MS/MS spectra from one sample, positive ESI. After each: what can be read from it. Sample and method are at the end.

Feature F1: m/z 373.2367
strong (>30%): 203.1062 [C13H15O2+] 331.1889 [C20H27O4+ loss of C3H6] 332.1924
medium (5-30%): 159.0801 [C11H11O+] 204.1097 227.1424 [C16H19O+] 267.1738 [C19H23O+] 285.1477 [C18H21O3+ loss of C5H12O] 285.1841 [C19H25O2+ loss of C4H8O2] 313.1787 [C20H25O3+ loss of C3H8O] 314.1821
weak (<5%): 95.0859 145.0643 [C10H9O+] 215.1058 333.1946
Annotation: Ion formula probably C23H33O4+. Confidence 0.83. It comes off at 520 s.

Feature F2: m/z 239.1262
strong (>30%): 59.0498 [C3H7O+] 105.0336 [C7H5O+] 163.0750 [C10H11O2+ loss of C3H8O2]
medium (5-30%): 57.0704 [C4H9+] 69.0705 [C5H9+] 81.0703 [C6H9+] 85.0650 [C5H9O+] 95.0860 [C7H11+] 105.0697 [C8H9+] 107.0858 [C8H11+] 109.1015 [C8H13+] 119.0854 [C9H11+] 121.1014 [C9H13+] 133.1011 [C10H13+] 147.1169 [C11H15+ loss of C2H4O4] 149.0232 155.0854 [C12H11+ loss of CH8O4] 161.1320 [C12H17+ loss of CH2O4] 164.0798 175.1112 [C12H15O+ loss of CH2O2 + H2O] 175.1486 177.1274 [C12H17O+ loss of CH2O3] 193.1226 [C12H17O2+ loss of CH2O2] 193.1595 199.0395 221.1530 239.1250
weak (<5%): 67.0548 83.0860 91.0545 [C7H7+] 93.0704 [C7H9+] 97.0653 [C6H9O+] 103.0753 [C5H11O2+] 123.0801 [C8H11O+] 153.9921
Annotation: C13H19O4+; most likely C13H18O4 as [M+H]+. No structure assigned. Confidence 0.89. It comes off at 525 s.

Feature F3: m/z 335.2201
strong (>30%): 255.1742 [C18H23O+ loss of C2H8O3] 271.2054 [C19H27O+ loss of CH2O2 + H2O] 273.2198 301.2158 331.1886
medium (5-30%): 81.0703 [C6H9+] 95.0858 [C7H11+] 107.0856 [C8H11+] 109.1012 [C8H13+] 123.1165 [C9H15+] 131.0854 [C10H11+] 133.1009 [C10H13+] 145.1008 [C11H13+] 147.0801 [C10H11O+] 147.1163 [C11H15+] 159.1169 [C12H15+] 163.0746 [C10H11O2+] 171.1163 [C13H15+] 173.0959 [C12H13O+] 173.1325 [C13H17+] 197.1327 211.1480 253.1586 [C18H21O+ loss of C2H10O3] 253.1950 [C19H25+ loss of CH6O4] 255.2104 [C19H27+ loss of CH4O4] 270.1930 271.1693 [C18H23O2+ loss of C2H8O2] 283.1670 288.2028 289.2153 [C19H29O2+ loss of CH2O2] 299.2003 [C20H27O2+ loss of 2 H2O] 317.2100 [C20H29O3+ loss of H2O] 319.1897 [C19H27O4+ loss of CH4] 319.2260 332.1924 335.2198 [precursor]
Annotation: Composition C20H31O4+; not identified further. Confidence 1.00. It comes off at 526 s.

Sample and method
The study covers: Bacteria, Fungi
Mass spectrometer: Q Exactive Plus
Study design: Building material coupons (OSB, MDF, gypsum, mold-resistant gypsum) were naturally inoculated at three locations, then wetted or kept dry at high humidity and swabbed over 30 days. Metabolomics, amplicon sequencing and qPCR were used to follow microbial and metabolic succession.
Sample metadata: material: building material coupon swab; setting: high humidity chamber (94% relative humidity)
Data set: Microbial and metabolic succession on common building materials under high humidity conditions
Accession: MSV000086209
